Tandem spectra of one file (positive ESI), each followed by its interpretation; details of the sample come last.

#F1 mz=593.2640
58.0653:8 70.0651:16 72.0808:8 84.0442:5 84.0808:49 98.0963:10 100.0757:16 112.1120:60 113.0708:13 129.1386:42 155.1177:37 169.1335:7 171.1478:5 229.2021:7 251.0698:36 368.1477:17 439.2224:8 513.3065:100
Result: Ion formula probably C28H41N4O8S+. (p = 0.53). Eluted at 2.8 min.
Annotated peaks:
  513.3065 = C28H41N4O5+ (SO3 lost)
  229.2021 = C11H25N4O+
  169.1335 = C9H17N2O+
  155.1177 = C8H15N2O+
  129.1386 = C7H17N2+
  113.0708 = C5H9N2O+
  112.1120 = C7H14N+
  100.0757 = C5H10NO+
  98.0963 = C6H12N+
  84.0808 = C5H10N+
  84.0442 = C4H6NO+
  72.0808 = C4H10N+
  70.0651 = C4H8N+
  58.0653 = C3H8N+

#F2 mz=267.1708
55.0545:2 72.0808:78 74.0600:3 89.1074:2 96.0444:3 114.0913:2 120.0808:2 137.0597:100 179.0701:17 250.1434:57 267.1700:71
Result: Likely COc1cc(CCC(=O)NCCCCN)ccc1O (C14H22N2O3, [M+H]+). Class: Phenols. (p = 0.77). Eluted at 2.9 min.
Annotated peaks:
  267.1700 = C14H23N2O3+ precursor
  250.1434 = C14H20NO3+ (NH3 lost)
  179.0701 = C10H11O3+ from *C(=O)CCc1ccc(O)c(OC)c1
  137.0597 = C8H9O2+ from *Cc1ccc(O)c(OC)c1
  72.0808 = C4H10N+ from *CCCCN
Possible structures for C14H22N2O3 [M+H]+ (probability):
  COc1cc(CCC(=O)NCCCCN)ccc1O (77%)
  none of these (23%)

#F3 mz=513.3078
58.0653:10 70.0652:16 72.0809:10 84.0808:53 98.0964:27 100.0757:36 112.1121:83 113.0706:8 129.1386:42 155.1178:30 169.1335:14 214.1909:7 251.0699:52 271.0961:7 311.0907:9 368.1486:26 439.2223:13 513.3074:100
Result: By mass alone: 169.1335 C9H17N2O+, 155.1178 C8H15N2O+, 129.1386 C7H17N2+, 113.0706 C5H9N2O+, 112.1121 C7H14N+, 100.0757 C5H10NO+, 98.0964 C6H12N+, 84.0808 C5H10N+, 72.0809 C4H10N+, 70.0652 C4H8N+, 58.0653 C3H8N+. Possible markers: 84.0808 (lysine or pipecolate immonium), 70.0652 (proline immonium). Ranked ion formulas (unconfirmed): C28H41N4O5+ (100% of fragment height). Eluted at 2.9 min.

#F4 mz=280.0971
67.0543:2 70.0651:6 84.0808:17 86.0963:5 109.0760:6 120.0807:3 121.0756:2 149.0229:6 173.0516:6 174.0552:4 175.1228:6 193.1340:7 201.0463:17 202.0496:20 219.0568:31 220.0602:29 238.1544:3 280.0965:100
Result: Probably not a sample metabolite as such: calcium adduct ion, CaC11H18N3O3+. (p = 0.67). Eluted at 2.9 min.

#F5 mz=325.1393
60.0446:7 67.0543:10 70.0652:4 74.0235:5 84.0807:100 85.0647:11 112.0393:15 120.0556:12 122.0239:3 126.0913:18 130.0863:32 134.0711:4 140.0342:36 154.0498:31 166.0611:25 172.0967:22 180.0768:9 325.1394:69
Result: By mass alone: 172.0967 C8H14NO3+, 154.0498 C7H8NO3+, 140.0342 C6H6NO3+, 130.0863 C6H12NO2+, 126.0913 C7H12NO+, 120.0556 C6H6N3+, 112.0393 C5H6NO2+, 85.0647 C5H9O+, 84.0807 C5H10N+, 67.0543 C5H7+, 60.0446 C2H6NO+. Possible markers: 84.0807 (lysine or pipecolate immonium). Eluted at 2.9 min.

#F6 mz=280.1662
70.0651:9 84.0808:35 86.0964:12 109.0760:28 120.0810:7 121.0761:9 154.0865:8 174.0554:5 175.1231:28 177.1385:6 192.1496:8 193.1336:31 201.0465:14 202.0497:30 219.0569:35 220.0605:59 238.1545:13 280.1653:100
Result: Neutral losses: C2H2O to 238.1545. By mass alone: 154.0865 C8H12NO2+, 121.0761 C7H9N2+, 120.0810 C8H10N+, 109.0760 C6H9N2+, 86.0964 C5H12N+, 84.0808 C5H10N+, 70.0651 C4H8N+. Possible markers: 86.0964 (leucine or isoleucine immonium), 84.0808 (lysine or pipecolate immonium). Eluted at 3.0 min.

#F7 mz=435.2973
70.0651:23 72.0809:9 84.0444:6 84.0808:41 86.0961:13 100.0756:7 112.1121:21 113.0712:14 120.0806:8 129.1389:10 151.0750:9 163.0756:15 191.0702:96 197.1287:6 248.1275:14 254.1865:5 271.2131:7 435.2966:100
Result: By mass alone: 129.1389 C7H17N2+, 120.0806 C8H10N+, 113.0712 C5H9N2O+, 112.1121 C7H14N+, 100.0756 C5H10NO+, 86.0961 C5H12N+, 84.0808 C5H10N+, 84.0444 C4H6NO+, 72.0809 C4H10N+, 70.0651 C4H8N+. Possible markers: 84.0808 (lysine or pipecolate immonium), 70.0651 (proline immonium). Ranked ion formulas (unconfirmed): C23H39N4O4+ (100% of fragment height). Eluted at 3.0 min.

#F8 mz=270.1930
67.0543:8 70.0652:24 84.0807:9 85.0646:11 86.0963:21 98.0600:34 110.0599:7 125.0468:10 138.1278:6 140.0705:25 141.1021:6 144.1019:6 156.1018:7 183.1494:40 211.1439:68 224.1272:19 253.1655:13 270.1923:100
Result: Tentatively cyclo(L-Leu-Arg), CC(C)CC1NC(=O)C(CCCNC(=N)N)NC1=O or a related isomer (C12H23N5O2, [M+H]+). Class: Carboxylic acids and derivatives. (p = 0.52). Eluted at 3.0 min.
Annotated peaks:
  270.1923 = C12H24N5O2+ precursor
  253.1655 = C12H21N4O2+ (NH3 lost)
  224.1272 = C10H16N4O2+•
  211.1439 = C11H19N2O2+ (CH5N3 lost)
  183.1494 = C10H19N2O+ (C2H5N3O lost)
  156.1018 = C8H14NO2+ (C4H10N4 lost)
  144.1019 = C7H14NO2+ (C5H10N4 lost)
  141.1021 = C7H13N2O+ (C5H11N3O lost)
  140.0705 = C7H10NO2+ (C5H14N4 lost)
  138.1278 = C9H16N+ (C3H8N4O2 lost)
  125.0468 = C6H7NO2+•
  110.0599 = C6H8NO+ (C6H16N4O lost)
  98.0600 = C5H8NO+ (C7H16N4O lost)
  86.0963 = C5H12N+ (C7H12N4O2 lost)
  85.0646 = C5H9O+ (C7H15N5O lost)
  84.0807 = C5H10N+ (C7H14N4O2 lost)
  70.0652 = C4H8N+
  67.0543 = C5H7+
Possible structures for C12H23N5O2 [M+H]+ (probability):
  cyclo(L-Leu-Arg), CC(C)CC1NC(=O)C(CCCNC(=N)N)NC1=O (41%)
  CCC(C)C1NC(=O)C(CCCNC(=N)N)NC1=O (in silico) (5%)
  none of these (54%)

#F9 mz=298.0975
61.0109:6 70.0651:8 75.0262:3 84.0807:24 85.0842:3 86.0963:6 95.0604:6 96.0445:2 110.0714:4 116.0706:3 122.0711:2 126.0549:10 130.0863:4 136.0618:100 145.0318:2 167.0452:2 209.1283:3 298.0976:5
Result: Likely 5'-methylthioadenosine, CSCC1OC(n2cnc3c(N)ncnc32)C(O)C1O (C11H15N5O3S, [M+H]+). Class: 5'-deoxyribonucleosides. (p = 0.86). Eluted at 3.0 min.
Annotated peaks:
  298.0976 = C11H16N5O3S+ precursor
  136.0618 = C5H6N5+ protonated adenine
  130.0863 = C6H12NO2+ (C5H4N4OS lost)
  126.0549 = C6H8NO2+ (C5H8N4OS lost)
  110.0714 = C5H8N3+ (C6H8N2O3S lost)
  95.0604 = C5H7N2+
  86.0963 = C5H12N+
  84.0807 = C5H10N+
  70.0651 = C4H8N+
  61.0109 = C2H5S+
Possible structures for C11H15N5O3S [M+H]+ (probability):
  5'-methylthioadenosine, CSCC1OC(n2cnc3c(N)ncnc32)C(O)C1O (86%)
  none of these (14%)

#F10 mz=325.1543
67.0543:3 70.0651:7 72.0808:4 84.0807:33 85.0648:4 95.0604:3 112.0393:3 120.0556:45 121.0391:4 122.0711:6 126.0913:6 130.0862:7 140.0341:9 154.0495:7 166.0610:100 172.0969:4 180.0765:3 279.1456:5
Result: Ranked ion formulas (unconfirmed): C11H25N4O5S+ (96% of fragment height). The first would be C11H24N4O5S as [M+H]+. Under C11H25N4O5S+: fragments: 172.0969 C8H14NO3+, 166.0610 C7H8N3O2+, 154.0495 C7H8NO3+, 140.0341 C6H6NO3+, 130.0862 C6H12NO2+, 126.0913 C7H12NO+, 122.0711 C6H8N3+, 121.0391 C6H5N2O+, 120.0556 C6H6N3+, 85.0648 C5H9O+, 84.0807 C5H10N+, 72.0808 C4H10N+, 70.0651 C4H8N+. Eluted at 3.0 min.

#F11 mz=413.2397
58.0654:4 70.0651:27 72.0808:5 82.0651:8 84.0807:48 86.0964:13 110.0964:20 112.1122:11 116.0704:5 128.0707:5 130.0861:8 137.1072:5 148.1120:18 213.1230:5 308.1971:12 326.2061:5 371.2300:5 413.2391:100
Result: Ion formula probably C19H33N4O6+. (p = 0.50). Eluted at 3.1 min.
Annotated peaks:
  413.2391 = C19H33N4O6+ precursor
  326.2061 = C16H28N3O4+ (C3H5NO2 lost)
  308.1971 = C16H26N3O3+ (C3H7NO3 lost)
  213.1230 = C10H17N2O3+
  148.1120 = C10H14N+
  137.1072 = C8H13N2+
  130.0861 = C6H12NO2+
  128.0707 = C6H10NO2+
  116.0704 = C5H10NO2+
  112.1122 = C7H14N+
  110.0964 = C7H12N+
  86.0964 = C5H12N+
  84.0807 = C5H10N+
  82.0651 = C5H8N+
  72.0808 = C4H10N+
  70.0651 = C4H8N+
  58.0654 = C3H8N+

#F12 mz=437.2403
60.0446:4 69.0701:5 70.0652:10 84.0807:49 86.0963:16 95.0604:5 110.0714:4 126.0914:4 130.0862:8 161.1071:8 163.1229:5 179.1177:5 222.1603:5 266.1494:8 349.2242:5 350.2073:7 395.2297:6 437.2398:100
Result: Neutral losses: C2H2O to 395.2297. Ranked ion formulas (unconfirmed): C21H33N4O6+ (100% of fragment height). The first would be C21H32N4O6 as [M+H]+. Under C21H33N4O6+: main product ions: 395.2297 C19H31N4O5+, 350.2073 C18H28N3O4+, 349.2242 C18H29N4O3+, 266.1494 C13H20N3O3+, 222.1603 C12H20N3O+, 179.1177 C10H15N2O+, 163.1229 C10H15N2+, 161.1071 C10H13N2+, 130.0862 C6H12NO2+, 126.0914 C7H12NO+, 110.0714 C5H8N3+, 95.0604 C5H7N2+, 86.0963 C5H12N+, 84.0807 C5H10N+, 70.0652 C4H8N+, 69.0701 C5H9+, 60.0446 C2H6NO+. Eluted at 3.1 min.

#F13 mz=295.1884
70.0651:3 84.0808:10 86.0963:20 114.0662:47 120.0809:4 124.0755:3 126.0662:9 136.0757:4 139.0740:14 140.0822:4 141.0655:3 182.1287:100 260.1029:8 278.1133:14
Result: By mass alone: 126.0662 C5H8N3O+, 114.0662 C4H8N3O+, 86.0963 C5H12N+, 84.0808 C5H10N+. Possible markers: 86.0963 (leucine or isoleucine immonium). Ranked ion formulas (unconfirmed): C13H23N6O2+ (84% of fragment height). Eluted at 3.1 min.

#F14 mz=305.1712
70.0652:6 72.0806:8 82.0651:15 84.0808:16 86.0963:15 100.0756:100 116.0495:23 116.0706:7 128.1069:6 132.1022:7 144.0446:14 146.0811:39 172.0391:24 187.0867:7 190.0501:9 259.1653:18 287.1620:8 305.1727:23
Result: Ion C13H25N2O6+, likely [M+H]+ of C13H24N2O6; structure open. Class: Carboxylic acids and derivatives. (p = 0.77). Eluted at 3.1 min.
Annotated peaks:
  305.1727 = C13H25N2O6+ precursor
  259.1653 = C12H23N2O4+ (CH2O2 lost)
  187.0867 = C11H11N2O+ (C2H14O5 lost)
  146.0811 = C6H12NO3+ (C7H13NO3 lost)
  144.0446 = C9H6NO+ (C4H19NO5 lost)
  132.1022 = C6H14NO2+ (C7H11NO4 lost)
  128.1069 = C7H14NO+ (C6H11NO5 lost)
  116.0706 = C5H10NO2+ (C8H15NO4 lost)
  116.0495 = C8H6N+ (C5H19NO6 lost)
  100.0756 = C5H10NO+
  86.0963 = C5H12N+
  84.0808 = C5H10N+
  82.0651 = C5H8N+
  72.0806 = C4H10N+
  70.0652 = C4H8N+

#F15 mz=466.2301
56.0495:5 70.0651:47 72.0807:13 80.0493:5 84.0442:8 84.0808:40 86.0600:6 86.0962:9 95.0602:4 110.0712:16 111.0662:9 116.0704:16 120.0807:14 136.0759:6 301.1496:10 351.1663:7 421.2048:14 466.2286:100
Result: Ranked ion formulas (unconfirmed): C21H32N5O7+ (94% of fragment height). The first would be C21H31N5O7 as [M+H]+. Under C21H32N5O7+: fragment formulas: 351.1663 C16H23N4O5+, 301.1496 C12H21N4O5+, 136.0759 C8H10NO+, 120.0807 C8H10N+, 116.0704 C5H10NO2+, 111.0662 C4H7N4+, 110.0712 C5H8N3+, 95.0602 C5H7N2+, 86.0962 C5H12N+, 86.0600 C4H8NO+, 84.0808 C5H10N+, 84.0442 C4H6NO+, 80.0493 C5H6N+, 72.0807 C4H10N+, 70.0651 C4H8N+, 56.0495 C3H6N+. Eluted at 3.1 min.

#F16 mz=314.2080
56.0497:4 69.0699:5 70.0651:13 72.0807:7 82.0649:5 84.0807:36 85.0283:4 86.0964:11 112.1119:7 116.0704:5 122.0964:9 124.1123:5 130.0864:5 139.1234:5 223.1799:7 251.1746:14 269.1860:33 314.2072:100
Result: Ion formula probably C15H28N3O4+. This spectrum alone may not be enough to confirm it. (p = 0.79). Eluted at 3.1 min.
Annotated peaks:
  314.2072 = C15H28N3O4+ precursor
  269.1860 = C14H25N2O3+ (CH3NO lost)
  251.1746 = C14H23N2O2+ (CH5NO2 lost)
  223.1799 = C13H23N2O+ (C2H5NO3 lost)
  139.1234 = C8H15N2+ (C7H13NO4 lost)
  130.0864 = C6H12NO2+ (C9H16N2O2 lost)
  124.1123 = C8H14N+ (C7H14N2O4 lost)
  122.0964 = C8H12N+ (C7H16N2O4 lost)
  116.0704 = C5H10NO2+ (C10H18N2O2 lost)
  112.1119 = C7H14N+
  86.0964 = C5H12N+
  85.0283 = C4H5O2+
  84.0807 = C5H10N+
  82.0649 = C5H8N+
  72.0807 = C4H10N+
  70.0651 = C4H8N+
  69.0699 = C5H9+
  56.0497 = C3H6N+
Possible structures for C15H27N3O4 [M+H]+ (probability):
  Val-Val-Pro, CC(C)C(N)C(=O)NC(C(=O)N1CCCC1C(=O)O)C(C)C (32%)
  none of these (68%)

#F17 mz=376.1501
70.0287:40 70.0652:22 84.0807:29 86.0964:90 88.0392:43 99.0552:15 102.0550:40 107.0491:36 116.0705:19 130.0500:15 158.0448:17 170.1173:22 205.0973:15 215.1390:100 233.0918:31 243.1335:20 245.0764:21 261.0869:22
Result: Ranked ion formulas (unconfirmed): C18H22N3O6+ (100% of fragment height). The first would be C18H21N3O6 as [M+H]+. Under C18H22N3O6+: assigned ions: 261.0869 C13H13N2O4+, 245.0764 C9H13N2O6+, 233.0918 C12H13N2O3+, 205.0973 C11H13N2O2+, 170.1173 C9H16NO2+, 158.0448 C6H8NO4+, 130.0500 C5H8NO3+, 116.0705 C5H10NO2+, 107.0491 C7H7O+, 102.0550 C4H8NO2+, 99.0552 C4H7N2O+, 88.0392 C3H6NO2+, 86.0964 C5H12N+, 84.0807 C5H10N+, 70.0652 C4H8N+, 70.0287 C3H4NO+. Eluted at 3.2 min.

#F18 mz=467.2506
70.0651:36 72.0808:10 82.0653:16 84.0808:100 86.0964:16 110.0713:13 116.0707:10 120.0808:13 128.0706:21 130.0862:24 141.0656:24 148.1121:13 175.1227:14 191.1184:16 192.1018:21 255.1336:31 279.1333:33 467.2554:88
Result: By mass alone: 148.1121 C10H14N+, 141.0656 C6H9N2O2+, 130.0862 C6H12NO2+, 128.0706 C6H10NO2+, 120.0808 C8H10N+, 116.0707 C5H10NO2+, 110.0713 C5H8N3+, 86.0964 C5H12N+, 84.0808 C5H10N+, 82.0653 C5H8N+, 72.0808 C4H10N+, 70.0651 C4H8N+. Possible markers: 86.0964 (leucine or isoleucine immonium), 84.0808 (lysine or pipecolate immonium), 70.0651 (proline immonium). Ranked ion formulas (unconfirmed): C22H35N4O7+ (100% of fragment height). Eluted at 3.2 min.

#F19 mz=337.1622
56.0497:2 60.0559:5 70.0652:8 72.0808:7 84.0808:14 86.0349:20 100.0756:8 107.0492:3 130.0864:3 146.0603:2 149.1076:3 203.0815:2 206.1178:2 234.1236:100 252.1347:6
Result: By mass alone: 100.0756 C5H10NO+, 84.0808 C5H10N+, 72.0808 C4H10N+, 70.0652 C4H8N+. Eluted at 3.2 min.

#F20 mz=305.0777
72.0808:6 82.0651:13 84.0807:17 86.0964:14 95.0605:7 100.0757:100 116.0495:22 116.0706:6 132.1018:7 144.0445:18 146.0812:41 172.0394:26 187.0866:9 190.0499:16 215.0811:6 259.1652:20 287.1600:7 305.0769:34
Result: Ion formula C14H13N2O6+; adduct and structure open. Eluted at 3.2 min.

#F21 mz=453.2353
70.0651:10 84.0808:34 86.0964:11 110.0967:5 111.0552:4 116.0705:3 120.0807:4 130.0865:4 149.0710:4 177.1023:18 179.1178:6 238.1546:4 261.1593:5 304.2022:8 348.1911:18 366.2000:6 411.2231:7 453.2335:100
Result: Neutral losses: C2H2O to 411.2231. By mass alone: 130.0865 C6H12NO2+, 120.0807 C8H10N+, 116.0705 C5H10NO2+, 111.0552 C5H7N2O+, 110.0967 C7H12N+, 86.0964 C5H12N+, 84.0808 C5H10N+, 70.0651 C4H8N+. Possible markers: 86.0964 (leucine or isoleucine immonium), 84.0808 (lysine or pipecolate immonium), 70.0651 (proline immonium). Ranked ion formulas (unconfirmed): C21H33N4O7+ (95% of fragment height). Eluted at 3.2 min.

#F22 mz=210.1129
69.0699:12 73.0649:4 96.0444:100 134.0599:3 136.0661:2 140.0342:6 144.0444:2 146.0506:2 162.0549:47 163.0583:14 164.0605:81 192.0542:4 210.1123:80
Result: Ion formula probably C11H16NO3+. (p = 0.76). Eluted at 3.2 min.
Annotated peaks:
  210.1123 = C11H16NO3+ precursor
  162.0549 = C9H8NO2+ (C2H8O lost)
  140.0342 = C6H6NO3+ (C5H10 lost)
  96.0444 = C5H6NO+ (C6H10O2 lost)
  73.0649 = C4H9O+ (C7H7NO2 lost)
  69.0699 = C5H9+ (C6H7NO3 lost)
Possible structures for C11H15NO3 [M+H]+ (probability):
  2-(3-hydroxypyridin-1-ium-1-yl)-4-methylpentanoate, CC(C)CC(C(=O)[O-])[n+]1cccc(O)c1 (14%)
  none of these (86%)

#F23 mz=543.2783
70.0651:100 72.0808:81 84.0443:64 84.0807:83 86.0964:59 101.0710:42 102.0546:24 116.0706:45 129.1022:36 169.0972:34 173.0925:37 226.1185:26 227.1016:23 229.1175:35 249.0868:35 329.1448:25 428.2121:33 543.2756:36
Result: Ion C23H39N6O9+, likely [M+H]+ of C23H38N6O9; structure open. (p = 0.84). Eluted at 3.2 min.
Annotated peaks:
  543.2756 = C23H39N6O9+ precursor
  428.2121 = C18H30N5O7+ (C5H9NO2 lost)
  329.1448 = C13H21N4O6+
  249.0868 = C12H13N2O4+
  229.1175 = C10H17N2O4+
  226.1185 = C10H16N3O3+
  173.0925 = C7H13N2O3+
  169.0972 = C8H13N2O2+
  129.1022 = C6H13N2O+
  116.0706 = C5H10NO2+
  102.0546 = C4H8NO2+
  101.0710 = C4H9N2O+
  86.0964 = C5H12N+
  84.0807 = C5H10N+
  84.0443 = C4H6NO+
  72.0808 = C4H10N+
  70.0651 = C4H8N+
Possible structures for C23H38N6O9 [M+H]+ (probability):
  CC(NC(=O)C(CCC(=O)O)NC(=O)C(N)C(C)C)C(=O)NC(CCC(N)=O)C(=O)N1CCCC1C(=O)O (in silico) (19%)
  none of these (81%)

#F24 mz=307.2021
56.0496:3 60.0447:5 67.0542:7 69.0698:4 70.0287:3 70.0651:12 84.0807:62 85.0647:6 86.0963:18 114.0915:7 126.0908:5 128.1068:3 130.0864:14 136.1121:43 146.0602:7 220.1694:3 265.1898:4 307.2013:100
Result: Ion formula probably C17H27N2O3+. This spectrum alone may not be enough to confirm it. (p = 0.60). Eluted at 3.2 min.
Annotated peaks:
  307.2013 = C17H27N2O3+ precursor
  265.1898 = C15H25N2O2+ (C2H2O lost)
  220.1694 = C14H22NO+ (C3H5NO2 lost)
  146.0602 = C9H8NO+ (C8H19NO2 lost)
  136.1121 = C9H14N+ (C8H13NO3 lost)
  130.0864 = C6H12NO2+ (C11H15NO lost)
  128.1068 = C7H14NO+ (C10H13NO2 lost)
  126.0908 = C7H12NO+ (C10H15NO2 lost)
  114.0915 = C6H12NO+ (C11H15NO2 lost)
  86.0963 = C5H12N+
  85.0647 = C5H9O+
  84.0807 = C5H10N+
  70.0651 = C4H8N+
  70.0287 = C3H4NO+
  69.0698 = C5H9+
  67.0542 = C5H7+
  60.0447 = C2H6NO+
  56.0496 = C3H6N+

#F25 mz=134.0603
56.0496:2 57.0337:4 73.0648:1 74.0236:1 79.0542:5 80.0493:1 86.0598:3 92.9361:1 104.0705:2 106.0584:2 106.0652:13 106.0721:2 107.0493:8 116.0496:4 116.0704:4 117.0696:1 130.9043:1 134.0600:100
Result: Ion C8H8NO+, likely [M+H]+ of C8H7NO; structure open. (p = 0.88). Eluted at 3.3 min.
Annotated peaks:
  134.0600 = C8H8NO+ precursor
  116.0496 = C8H6N+ (H2O lost)
  107.0493 = C7H7O+ (HCN lost)
  106.0652 = C7H8N+ (CO lost)
  80.0493 = C5H6N+ (C3H2O lost)
  79.0542 = C6H7+ (C2HNO lost)
  57.0337 = C3H5O+ (C5H3N lost)
Possible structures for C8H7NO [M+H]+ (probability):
  2-Oxindole, O=C1Cc2ccccc2N1 (19%)
  3,3a-dihydroindol-2-one, O=C1CC2C=CC=CC2=N1 (4%)
  3-oxa-7-azatricyclo[4.4.0.02,4]deca-1(6),7,9-triene, c1cnc2c(c1)C1OC1C2 (3%)
  none of these (74%)

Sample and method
Sample origin: Mus musculus
Mass spectrometer: Q Exactive
Material: feces
Method: Q Exactive
Strain: C57BL/6J
Data set: Hyperglycemic Gut Antibiotic Resilience
